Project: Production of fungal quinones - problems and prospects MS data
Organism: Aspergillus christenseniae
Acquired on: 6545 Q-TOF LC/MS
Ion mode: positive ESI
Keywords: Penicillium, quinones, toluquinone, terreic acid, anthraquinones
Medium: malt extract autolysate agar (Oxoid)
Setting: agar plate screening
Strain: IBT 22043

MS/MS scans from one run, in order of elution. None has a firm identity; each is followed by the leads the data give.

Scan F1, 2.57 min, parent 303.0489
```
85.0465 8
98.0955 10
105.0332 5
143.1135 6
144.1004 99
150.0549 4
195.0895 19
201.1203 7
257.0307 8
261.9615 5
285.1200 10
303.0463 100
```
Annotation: Ion formula probably C13H12NaO7+. Another ion of the same compound would help confirm this. Some main peaks are unassigned, so the spectrum may be mixed.

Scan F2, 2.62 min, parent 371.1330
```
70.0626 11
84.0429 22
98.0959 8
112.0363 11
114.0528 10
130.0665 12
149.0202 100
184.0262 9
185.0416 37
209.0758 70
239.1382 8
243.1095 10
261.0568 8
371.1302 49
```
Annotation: Losses from the precursor: C6H10O5 to 209.0758. Low-mass fragments fit 98.0959 C6H12N+, 84.0429 C4H6NO+. Formula: undetermined. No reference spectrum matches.

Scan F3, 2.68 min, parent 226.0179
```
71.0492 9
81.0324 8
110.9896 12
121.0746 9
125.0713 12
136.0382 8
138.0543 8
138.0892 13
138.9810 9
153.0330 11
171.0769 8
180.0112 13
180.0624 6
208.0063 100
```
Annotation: Composition C9H8NO4S+; not identified further. This scan alone may not settle the call.

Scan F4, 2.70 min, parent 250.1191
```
41.0253 76
42.0329 54 C2H4N+
43.0540 86 C3H7+
68.0493 30 C4H6N+
70.0648 67 C4H8N+
71.0491 66 C4H7O+
78.0333 100 C5H4N+
91.0526 100 C7H7+
95.0597 30 C5H7N2+
112.9668 47
116.0484 77 C8H6N+
129.0281 30 C4H5N2O3+
132.0805 65 C9H10N+
189.0910 74
```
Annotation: Ion formula probably C12H16N3O3+. This scan alone may not settle the call.

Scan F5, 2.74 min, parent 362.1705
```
85.0277 4 C4H5O2+
86.0952 11 C5H12N+
125.0231 6 C6H5O3+
148.0067 5
152.0303 12 C5H7NNaO3+
164.0687 5 C9H10NO2+
184.1121 5
187.1458 5 C14H19+
201.0074 7
223.1147 5
231.0728 24 C10H12N2NaO3+
249.0848 81 C12H13N2O4+
266.1143 5
362.1682 100 precursor
```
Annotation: Ion formula probably C16H25N3NaO5+. Another ion of the same compound would help confirm this.

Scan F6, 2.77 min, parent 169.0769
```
55.0522 5
63.0222 5 C5H3+
65.0383 9 C5H5+
89.0382 9 C7H5+ (loss of C4H4N2)
115.0527 100 C9H7+ (loss of C2H2N2)
116.0502 7
141.0573 9
167.0632 5
169.0752 11 precursor
```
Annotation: [M+H]+ of C11H8N2; best candidate, uncertain: Norharman, c1ccc2c(c1)[nH]c1cnccc12. Likely class: Indoles and derivatives.
Ranked candidates for C11H8N2 [M+H]+: Norharman, c1ccc2c(c1)[nH]c1cnccc12: 57%; 5-Carboline, c1ccc2c(c1)[nH]c1ccncc12: 5%; not listed: 38%

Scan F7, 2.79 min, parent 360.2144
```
70.0641 16 C4H8N+
74.0225 16 C2H4NO2+
84.0439 7 C4H6NO+
84.0794 6 C5H10N+
86.0959 100 C5H12N+
132.1003 7 C6H14NO2+
138.0909 7 C8H12NO+
142.0860 13 C7H12NO2+
155.1170 7 C8H15N2O+
201.1234 96
211.0376 7
213.1216 7 C10H17N2O3+
217.1315 12 C13H17N2O+
274.0745 7
```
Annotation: Tentatively Asp-Ile-Ile, CCC(C)C(NC(=O)C(NC(=O)C(N)CC(=O)O)C(C)CC)C(=O)O or a related isomer (C16H29N3O6, [M+H]+).

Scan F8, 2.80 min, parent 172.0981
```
84.0438 98 C4H6NO+ (loss of C4H8O2)
85.9451 5
102.0546 13 C4H8NO2+ (loss of C4H6O)
130.0503 100
172.0966 20 precursor
```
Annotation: Composition C8H14NO3+; not identified further. This scan alone may not settle the call.

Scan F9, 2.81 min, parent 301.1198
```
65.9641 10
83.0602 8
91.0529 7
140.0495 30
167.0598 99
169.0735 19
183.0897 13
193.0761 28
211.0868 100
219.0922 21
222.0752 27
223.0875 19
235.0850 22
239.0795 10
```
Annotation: Composition C16H17N2O4+; not identified further. This scan alone may not settle the call.

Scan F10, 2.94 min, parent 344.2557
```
72.0801 14 C4H10N+
86.0958 31 C5H12N+
93.0524 4
118.0856 7 C5H12NO2+
182.1185 5
185.1647 88
199.1805 20
200.1805 6
213.1590 100 C11H21N2O2+
227.1390 5
227.1747 16 C12H23N2O2+
231.1357 6
231.1719 8 C16H23O+
344.2532 10 precursor
```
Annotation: Tentatively Ile-Val-Leu, CCC(C)C(N)C(=O)NC(C(=O)NC(CC(C)C)C(=O)O)C(C)C or a related isomer (C17H33N3O4, [M+H]+). Likely class: Polypeptides.

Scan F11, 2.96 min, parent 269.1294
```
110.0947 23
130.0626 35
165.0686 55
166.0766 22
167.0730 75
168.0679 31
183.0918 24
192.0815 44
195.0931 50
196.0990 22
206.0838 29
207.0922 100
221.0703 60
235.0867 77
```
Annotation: C16H17N2O2+; most likely C16H16N2O2 as [M+H]+. No structure assigned.

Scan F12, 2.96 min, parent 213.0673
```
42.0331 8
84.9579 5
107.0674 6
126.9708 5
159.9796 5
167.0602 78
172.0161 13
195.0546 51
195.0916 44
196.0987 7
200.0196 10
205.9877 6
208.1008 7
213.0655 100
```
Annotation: Ion formula probably C12H9N2O2+.

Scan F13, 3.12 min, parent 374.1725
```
70.0647 15 C4H8N+
120.0803 28 C8H10N+
166.0855 100 C9H12NO2+
181.0968 20 C9H13N2O2+
209.0910 40 C10H13N2O3+
263.1401 7
374.1720 7 precursor
```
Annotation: C19H24N3O5+; most likely C19H23N3O5 as [M+H]+. No structure assigned.
Ranked candidates for C19H23N3O5 [M+H]+: O=C1CCC(C(=O)N2CCCC2C(=O)NC(Cc2ccccc2)C(=O)O)N1 (in silico): 12%; O=C1CCC(C(=O)NC(Cc2ccccc2)C(=O)N2CCCC2C(=O)O)N1: 5%; not listed: 83%

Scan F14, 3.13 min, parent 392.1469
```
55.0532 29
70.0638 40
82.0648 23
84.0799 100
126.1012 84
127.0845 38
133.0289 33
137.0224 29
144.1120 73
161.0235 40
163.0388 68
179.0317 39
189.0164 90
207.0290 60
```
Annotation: Low-mass fragments fit 126.1012 C6H12N3+, 84.0799 C5H10N+, 82.0648 C5H8N+, 70.0638 C4H8N+, 55.0532 C4H7+. Formula: undetermined. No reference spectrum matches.

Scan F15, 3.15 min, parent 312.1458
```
91.0524 19
116.0622 11
117.0695 11 C9H9+
119.0459 12
127.0526 16 C10H7+
128.0606 49 C10H8+•
142.0772 10 C11H10+•
143.0850 37 C11H11+
160.0510 100 C10H8O2+•
161.0588 22 C10H9O2+
161.0941 13 C11H13O+
173.0556 12
198.0686 18
231.1000 14 C14H15O3+ (loss of CH7NO3)
```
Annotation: Composition C15H22NO6+; not identified further. This scan alone may not settle the call.
